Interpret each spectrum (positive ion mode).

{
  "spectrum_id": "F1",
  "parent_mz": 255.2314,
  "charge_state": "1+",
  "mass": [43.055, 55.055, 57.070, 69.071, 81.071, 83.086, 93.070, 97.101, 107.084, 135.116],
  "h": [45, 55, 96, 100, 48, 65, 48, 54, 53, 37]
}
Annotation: Composition C16H31O2+; not identified further. Likely class: Fatty Acyls.
Assigned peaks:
m/z 55.055 C4H7+
m/z 57.070 C4H9+
m/z 83.086 C6H11+
m/z 93.070 C7H9+
m/z 97.101 C7H13+
m/z 135.116 C10H15+

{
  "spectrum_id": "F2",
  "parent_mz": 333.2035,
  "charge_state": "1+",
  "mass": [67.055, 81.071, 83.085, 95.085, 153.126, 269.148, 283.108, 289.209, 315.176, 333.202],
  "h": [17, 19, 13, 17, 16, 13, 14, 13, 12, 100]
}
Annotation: Ion formula probably C18H30NaO4+. The call may need more than this one scan.

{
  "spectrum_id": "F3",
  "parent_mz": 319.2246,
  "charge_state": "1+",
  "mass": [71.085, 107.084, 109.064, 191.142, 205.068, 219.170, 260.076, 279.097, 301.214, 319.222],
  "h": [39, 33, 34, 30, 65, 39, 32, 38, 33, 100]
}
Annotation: Losses from the precursor: H2O to 301.214. Fragments with one fitting formula: 71.085 C5H11+.

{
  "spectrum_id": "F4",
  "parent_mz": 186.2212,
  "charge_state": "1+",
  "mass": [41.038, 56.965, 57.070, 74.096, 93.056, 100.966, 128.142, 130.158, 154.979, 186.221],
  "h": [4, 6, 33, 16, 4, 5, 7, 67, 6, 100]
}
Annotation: Ion formula probably C12H28N+. The call may need more than this one scan.
Assigned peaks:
m/z 41.038 C3H5+
m/z 57.070 C4H9+
m/z 74.096 C4H12N+
m/z 130.158 C8H20N+ (C4H8 lost)
m/z 186.221 C12H28N+ (precursor)

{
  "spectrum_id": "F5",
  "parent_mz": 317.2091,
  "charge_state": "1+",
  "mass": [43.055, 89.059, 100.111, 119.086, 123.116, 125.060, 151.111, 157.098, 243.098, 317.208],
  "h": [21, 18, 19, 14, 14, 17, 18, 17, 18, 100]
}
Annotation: Ion formula probably C18H30NaO3+.

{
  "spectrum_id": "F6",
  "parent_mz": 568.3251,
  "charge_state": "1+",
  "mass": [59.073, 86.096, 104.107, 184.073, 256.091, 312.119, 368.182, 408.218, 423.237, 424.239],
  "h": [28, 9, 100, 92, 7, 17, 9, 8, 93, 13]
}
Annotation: A weak lead: PC 18:1;O2, C26H50NO10P, [M+H]+.
Assigned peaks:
m/z 86.096 C5H12N+
m/z 104.107 C5H14NO+
m/z 184.073 C5H15NO4P+
m/z 312.119 C11H23NO7P+
m/z 368.182 C15H31NO7P+
m/z 423.237 C23H35O7+

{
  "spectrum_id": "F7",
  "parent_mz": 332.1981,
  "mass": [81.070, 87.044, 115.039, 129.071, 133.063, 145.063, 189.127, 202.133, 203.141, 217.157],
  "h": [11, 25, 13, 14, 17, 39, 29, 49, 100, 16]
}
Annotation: Fragments with one fitting formula: 115.039 C5H7O3+, 87.044 C4H7O2+, 81.070 C6H9+.

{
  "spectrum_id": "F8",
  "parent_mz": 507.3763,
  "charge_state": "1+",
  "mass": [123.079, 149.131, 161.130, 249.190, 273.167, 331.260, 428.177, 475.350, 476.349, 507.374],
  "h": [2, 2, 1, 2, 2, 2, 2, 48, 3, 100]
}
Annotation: Ion formula probably C27H52N2NaO5+.
Ranked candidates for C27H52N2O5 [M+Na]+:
CCCCCCCCCCCCCC=CC(O)C(CO)NC(=O)CCCCCCNC(=O)OC (0.11)
not listed (0.89)
Assigned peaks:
m/z 273.167 C12H26NaO5+
m/z 331.260 C20H36NaO2+
m/z 475.350 C26H48N2NaO4+ (CH4O lost)
m/z 507.374 C27H52N2NaO5+ (precursor)

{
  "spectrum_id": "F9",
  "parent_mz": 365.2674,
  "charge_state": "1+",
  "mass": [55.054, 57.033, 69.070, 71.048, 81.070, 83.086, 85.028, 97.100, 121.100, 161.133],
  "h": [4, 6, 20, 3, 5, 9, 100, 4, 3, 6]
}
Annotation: Fragments with one fitting formula: 161.133 C12H17+, 85.028 C4H5O2+, 83.086 C6H11+, 81.070 C6H9+, 69.070 C5H9+. Tentative formulas, best first: C22H37O4+ (62% of fragment height).

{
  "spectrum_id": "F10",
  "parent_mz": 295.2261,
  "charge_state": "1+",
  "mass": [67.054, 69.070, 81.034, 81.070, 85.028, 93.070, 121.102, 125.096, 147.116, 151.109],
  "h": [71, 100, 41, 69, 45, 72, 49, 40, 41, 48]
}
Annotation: Likely formula C18H30O3 ([M+H]+, ion C18H31O3+).
Assigned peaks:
m/z 67.054 C5H7+
m/z 69.070 C5H9+
m/z 81.034 C5H5O+
m/z 81.070 C6H9+
m/z 85.028 C4H5O2+
m/z 93.070 C7H9+
m/z 121.102 C9H13+
m/z 125.096 C8H13O+
m/z 147.116 C11H15+

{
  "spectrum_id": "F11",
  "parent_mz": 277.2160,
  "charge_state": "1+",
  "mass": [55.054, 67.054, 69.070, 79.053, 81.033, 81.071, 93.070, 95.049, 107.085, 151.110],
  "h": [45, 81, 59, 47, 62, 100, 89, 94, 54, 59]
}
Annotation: Composition C18H29O2+; not identified further.
Assigned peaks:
m/z 55.054 C4H7+
m/z 67.054 C5H7+
m/z 69.070 C5H9+
m/z 79.053 C6H7+
m/z 81.033 C5H5O+
m/z 93.070 C7H9+
m/z 95.049 C6H7O+
m/z 107.085 C8H11+

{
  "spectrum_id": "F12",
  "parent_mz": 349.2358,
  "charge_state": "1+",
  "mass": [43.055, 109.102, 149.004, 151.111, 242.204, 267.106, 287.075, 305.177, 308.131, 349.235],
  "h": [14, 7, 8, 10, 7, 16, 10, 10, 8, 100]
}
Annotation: Fragments with one fitting formula: 151.111 C10H15O+, 43.055 C3H7+.

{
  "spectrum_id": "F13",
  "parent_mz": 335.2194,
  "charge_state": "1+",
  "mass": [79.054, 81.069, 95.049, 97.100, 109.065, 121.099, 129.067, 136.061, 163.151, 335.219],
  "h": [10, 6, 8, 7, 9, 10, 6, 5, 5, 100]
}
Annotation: Ion formula probably C18H32NaO4+.
Assigned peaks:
m/z 79.054 C6H7+
m/z 81.069 C6H9+
m/z 95.049 C6H7O+
m/z 97.100 C7H13+
m/z 109.065 C7H9O+
m/z 335.219 C18H32NaO4+ (precursor)

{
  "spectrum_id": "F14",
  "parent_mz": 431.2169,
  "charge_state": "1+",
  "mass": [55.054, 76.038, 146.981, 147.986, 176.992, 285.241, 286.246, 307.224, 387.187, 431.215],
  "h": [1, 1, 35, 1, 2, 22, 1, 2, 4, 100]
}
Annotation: Tentative formulas, best first: C19H37NaO7P+ (63% of fragment height).

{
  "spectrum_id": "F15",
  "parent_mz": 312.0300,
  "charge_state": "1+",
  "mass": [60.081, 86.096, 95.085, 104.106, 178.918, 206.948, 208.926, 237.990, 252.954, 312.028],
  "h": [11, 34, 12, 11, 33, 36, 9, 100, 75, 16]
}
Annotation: Fragments with one fitting formula: 104.106 C5H14NO+, 86.096 C5H12N+, 60.081 C3H10N+. Often a marker: 86.096 (leucine or isoleucine immonium); isomers are possible.

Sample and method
Sample origin: Homo sapiens
MS platform: 6545 Q-TOF LC/MS
Title: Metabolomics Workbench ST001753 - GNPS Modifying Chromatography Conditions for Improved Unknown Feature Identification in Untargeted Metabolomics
